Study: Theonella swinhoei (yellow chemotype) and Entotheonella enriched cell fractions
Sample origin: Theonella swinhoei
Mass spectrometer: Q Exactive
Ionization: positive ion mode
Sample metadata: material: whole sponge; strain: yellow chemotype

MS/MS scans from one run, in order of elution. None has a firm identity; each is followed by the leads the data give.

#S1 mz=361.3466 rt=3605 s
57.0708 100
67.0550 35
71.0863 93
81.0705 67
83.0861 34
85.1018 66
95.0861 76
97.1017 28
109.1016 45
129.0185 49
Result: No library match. No confident formula. Fragments with one fitting formula: 109.1016 C8H13+, 97.1017 C7H13+, 95.0861 C7H11+, 85.1018 C6H13+, 83.0861 C6H11+, 81.0705 C6H9+, 71.0863 C5H11+, 67.0550 C5H7+.

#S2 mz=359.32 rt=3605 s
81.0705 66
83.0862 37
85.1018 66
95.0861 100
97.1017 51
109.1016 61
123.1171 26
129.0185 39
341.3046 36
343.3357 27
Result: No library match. No confident formula. Fragments with one fitting formula: 123.1171 C9H15+, 109.1016 C8H13+, 97.1017 C7H13+, 95.0861 C7H11+, 85.1018 C6H13+, 83.0862 C6H11+, 81.0705 C6H9+.

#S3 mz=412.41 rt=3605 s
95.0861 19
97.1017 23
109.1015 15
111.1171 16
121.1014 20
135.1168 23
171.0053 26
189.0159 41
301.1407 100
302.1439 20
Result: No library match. No confident formula. Fragments with one fitting formula: 121.1014 C9H13+, 111.1171 C8H15+, 109.1015 C8H13+, 97.1017 C7H13+, 95.0861 C7H11+.

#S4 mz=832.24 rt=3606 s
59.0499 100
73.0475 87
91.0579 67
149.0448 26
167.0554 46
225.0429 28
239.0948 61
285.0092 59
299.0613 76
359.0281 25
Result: Likely siloxane background ion.

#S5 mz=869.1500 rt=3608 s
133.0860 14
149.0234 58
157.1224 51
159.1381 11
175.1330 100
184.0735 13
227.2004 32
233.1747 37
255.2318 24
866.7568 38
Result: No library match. No confident formula.

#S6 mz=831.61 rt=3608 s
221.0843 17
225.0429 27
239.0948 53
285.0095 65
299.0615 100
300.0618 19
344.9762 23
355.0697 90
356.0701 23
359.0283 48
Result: Likely siloxane background ion.

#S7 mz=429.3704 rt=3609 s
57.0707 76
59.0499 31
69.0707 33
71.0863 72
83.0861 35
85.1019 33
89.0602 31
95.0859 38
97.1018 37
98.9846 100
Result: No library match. No confident formula. Fragments with one fitting formula: 97.1018 C7H13+, 95.0859 C7H11+, 89.0602 C4H9O2+, 85.1019 C6H13+, 83.0861 C6H11+, 71.0863 C5H11+, 69.0707 C5H9+, 59.0499 C3H7O+.

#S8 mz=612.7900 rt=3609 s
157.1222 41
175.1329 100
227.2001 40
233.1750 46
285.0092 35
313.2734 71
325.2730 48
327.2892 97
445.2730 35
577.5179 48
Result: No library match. No confident formula.

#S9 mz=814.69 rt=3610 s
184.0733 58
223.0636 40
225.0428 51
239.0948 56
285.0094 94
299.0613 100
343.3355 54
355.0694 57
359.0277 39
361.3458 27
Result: Likely siloxane background ion.

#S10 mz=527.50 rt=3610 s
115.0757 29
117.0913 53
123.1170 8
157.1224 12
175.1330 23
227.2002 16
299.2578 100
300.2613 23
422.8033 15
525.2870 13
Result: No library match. No confident formula. Fragments with one fitting formula: 123.1170 C9H15+, 117.0913 C6H13O2+, 115.0757 C6H11O2+.

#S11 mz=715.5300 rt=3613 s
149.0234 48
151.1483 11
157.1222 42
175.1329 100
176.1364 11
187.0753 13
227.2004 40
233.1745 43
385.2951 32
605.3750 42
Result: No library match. No confident formula. Fragments with one fitting formula: 151.1483 C11H19+.

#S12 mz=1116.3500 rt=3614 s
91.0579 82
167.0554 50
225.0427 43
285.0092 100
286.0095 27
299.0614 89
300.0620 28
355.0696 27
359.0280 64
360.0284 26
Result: Likely siloxane background ion.

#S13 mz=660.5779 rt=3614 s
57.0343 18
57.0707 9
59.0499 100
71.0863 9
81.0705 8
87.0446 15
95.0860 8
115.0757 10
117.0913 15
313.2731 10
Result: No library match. No confident formula. Fragments with one fitting formula: 117.0913 C6H13O2+, 115.0757 C6H11O2+, 95.0860 C7H11+, 87.0446 C4H7O2+, 81.0705 C6H9+, 71.0863 C5H11+, 59.0499 C3H7O+.

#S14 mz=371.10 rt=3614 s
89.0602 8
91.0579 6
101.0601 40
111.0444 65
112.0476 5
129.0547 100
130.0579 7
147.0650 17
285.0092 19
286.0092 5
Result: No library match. No confident formula. Fragments with one fitting formula: 111.0444 C6H7O2+, 101.0601 C5H9O2+, 89.0602 C4H9O2+.

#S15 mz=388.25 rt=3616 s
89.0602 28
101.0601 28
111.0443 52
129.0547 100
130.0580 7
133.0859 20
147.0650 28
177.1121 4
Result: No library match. No confident formula. Fragments with one fitting formula: 111.0443 C6H7O2+, 101.0601 C5H9O2+, 89.0602 C4H9O2+.

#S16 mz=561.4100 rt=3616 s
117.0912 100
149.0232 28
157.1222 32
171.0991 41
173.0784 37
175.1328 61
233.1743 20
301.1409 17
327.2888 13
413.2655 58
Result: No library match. No confident formula. Fragments with one fitting formula: 117.0912 C6H13O2+.

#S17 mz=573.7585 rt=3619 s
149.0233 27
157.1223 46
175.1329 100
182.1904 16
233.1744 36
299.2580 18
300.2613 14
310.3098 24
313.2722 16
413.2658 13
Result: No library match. No confident formula.

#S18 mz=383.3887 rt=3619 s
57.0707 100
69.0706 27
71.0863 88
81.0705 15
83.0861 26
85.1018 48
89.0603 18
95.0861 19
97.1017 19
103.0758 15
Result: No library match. No confident formula. Fragments with one fitting formula: 103.0758 C5H11O2+, 97.1017 C7H13+, 95.0861 C7H11+, 89.0603 C4H9O2+, 85.1018 C6H13+, 83.0861 C6H11+, 81.0705 C6H9+, 71.0863 C5H11+, 69.0706 C5H9+.

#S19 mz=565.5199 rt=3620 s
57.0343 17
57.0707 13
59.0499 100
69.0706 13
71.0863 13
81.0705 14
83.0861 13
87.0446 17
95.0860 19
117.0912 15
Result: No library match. No confident formula. Fragments with one fitting formula: 117.0912 C6H13O2+, 95.0860 C7H11+, 87.0446 C4H7O2+, 83.0861 C6H11+, 81.0705 C6H9+, 71.0863 C5H11+, 69.0706 C5H9+, 59.0499 C3H7O+, 57.0707 C4H9+, 57.0343 C3H5O+.

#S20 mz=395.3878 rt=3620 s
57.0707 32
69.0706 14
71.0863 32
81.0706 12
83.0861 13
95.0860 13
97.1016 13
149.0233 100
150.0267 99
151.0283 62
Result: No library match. No confident formula. Fragments with one fitting formula: 97.1016 C7H13+, 95.0860 C7H11+, 83.0861 C6H11+, 81.0706 C6H9+, 71.0863 C5H11+, 69.0706 C5H9+, 57.0707 C4H9+.

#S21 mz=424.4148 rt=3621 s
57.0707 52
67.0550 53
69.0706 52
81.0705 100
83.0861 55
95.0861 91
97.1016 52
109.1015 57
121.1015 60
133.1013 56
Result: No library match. No confident formula. Fragments with one fitting formula: 121.1015 C9H13+, 109.1015 C8H13+, 97.1016 C7H13+, 95.0861 C7H11+, 83.0861 C6H11+, 81.0705 C6H9+, 69.0706 C5H9+, 67.0550 C5H7+.

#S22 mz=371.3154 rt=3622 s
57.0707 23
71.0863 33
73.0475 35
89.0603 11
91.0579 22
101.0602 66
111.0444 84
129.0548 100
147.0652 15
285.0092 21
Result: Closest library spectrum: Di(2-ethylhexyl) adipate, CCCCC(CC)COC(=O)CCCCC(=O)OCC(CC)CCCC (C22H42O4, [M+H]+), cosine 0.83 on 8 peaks; too weak to name it. No confident formula. Fragments with one fitting formula: 129.0548 C6H9O3+, 111.0444 C6H7O2+, 101.0602 C5H9O2+, 89.0603 C4H9O2+, 71.0863 C5H11+.

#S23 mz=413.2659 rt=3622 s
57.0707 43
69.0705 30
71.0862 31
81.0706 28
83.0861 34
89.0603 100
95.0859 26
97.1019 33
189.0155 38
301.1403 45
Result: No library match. No confident formula. Fragments with one fitting formula: 97.1019 C7H13+, 95.0859 C7H11+, 89.0603 C4H9O2+, 83.0861 C6H11+, 81.0706 C6H9+, 71.0862 C5H11+, 69.0705 C5H9+.

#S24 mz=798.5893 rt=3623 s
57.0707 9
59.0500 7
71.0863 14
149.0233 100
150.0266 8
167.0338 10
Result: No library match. No confident formula. Fragments with one fitting formula: 71.0863 C5H11+, 59.0500 C3H7O+.

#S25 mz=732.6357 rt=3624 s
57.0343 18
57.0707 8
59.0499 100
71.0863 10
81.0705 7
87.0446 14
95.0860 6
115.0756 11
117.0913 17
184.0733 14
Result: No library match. No confident formula. Fragments with one fitting formula: 117.0913 C6H13O2+, 115.0756 C6H11O2+, 95.0860 C7H11+, 87.0446 C4H7O2+, 81.0705 C6H9+, 71.0863 C5H11+, 59.0499 C3H7O+, 57.0707 C4H9+.

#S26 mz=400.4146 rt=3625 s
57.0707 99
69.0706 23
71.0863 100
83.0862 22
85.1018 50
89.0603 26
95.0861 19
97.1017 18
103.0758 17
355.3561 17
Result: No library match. No confident formula. Fragments with one fitting formula: 103.0758 C5H11O2+, 97.1017 C7H13+, 95.0861 C7H11+, 89.0603 C4H9O2+, 85.1018 C6H13+, 83.0862 C6H11+, 71.0863 C5H11+, 69.0706 C5H9+.

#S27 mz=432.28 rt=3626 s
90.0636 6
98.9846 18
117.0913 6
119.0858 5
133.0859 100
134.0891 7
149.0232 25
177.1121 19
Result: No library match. No confident formula. Fragments with one fitting formula: 119.0858 C9H11+, 117.0913 C6H13O2+.

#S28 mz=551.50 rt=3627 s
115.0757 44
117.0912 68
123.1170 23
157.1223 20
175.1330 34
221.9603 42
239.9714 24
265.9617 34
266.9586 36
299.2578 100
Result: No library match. No confident formula. Fragments with one fitting formula: 123.1170 C9H15+, 117.0912 C6H13O2+, 115.0757 C6H11O2+.

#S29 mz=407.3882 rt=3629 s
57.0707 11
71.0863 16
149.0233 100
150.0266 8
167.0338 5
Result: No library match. No confident formula. Fragments with one fitting formula: 71.0863 C5H11+, 57.0707 C4H9+.

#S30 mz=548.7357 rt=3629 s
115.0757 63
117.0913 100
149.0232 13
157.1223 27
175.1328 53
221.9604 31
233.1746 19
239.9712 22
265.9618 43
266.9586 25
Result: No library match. No confident formula. Fragments with one fitting formula: 117.0913 C6H13O2+, 115.0757 C6H11O2+.

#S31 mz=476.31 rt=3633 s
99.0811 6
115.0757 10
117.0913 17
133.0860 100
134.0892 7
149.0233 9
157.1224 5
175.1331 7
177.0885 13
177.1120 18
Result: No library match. No confident formula. Fragments with one fitting formula: 117.0913 C6H13O2+, 115.0757 C6H11O2+, 99.0811 C6H11O+.

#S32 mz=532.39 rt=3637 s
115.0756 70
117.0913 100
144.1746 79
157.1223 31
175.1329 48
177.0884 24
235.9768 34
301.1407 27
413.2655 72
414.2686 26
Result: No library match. No confident formula. Fragments with one fitting formula: 117.0913 C6H13O2+, 115.0756 C6H11O2+.

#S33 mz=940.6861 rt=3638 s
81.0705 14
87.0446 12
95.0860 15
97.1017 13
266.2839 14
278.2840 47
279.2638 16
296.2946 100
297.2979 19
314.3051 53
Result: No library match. No confident formula. Fragments with one fitting formula: 97.1017 C7H13+, 95.0860 C7H11+, 87.0446 C4H7O2+, 81.0705 C6H9+.

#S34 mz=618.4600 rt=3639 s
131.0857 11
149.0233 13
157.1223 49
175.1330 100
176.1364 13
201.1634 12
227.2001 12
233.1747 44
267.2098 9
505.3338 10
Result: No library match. No confident formula. Fragments with one fitting formula: 131.0857 C10H11+.
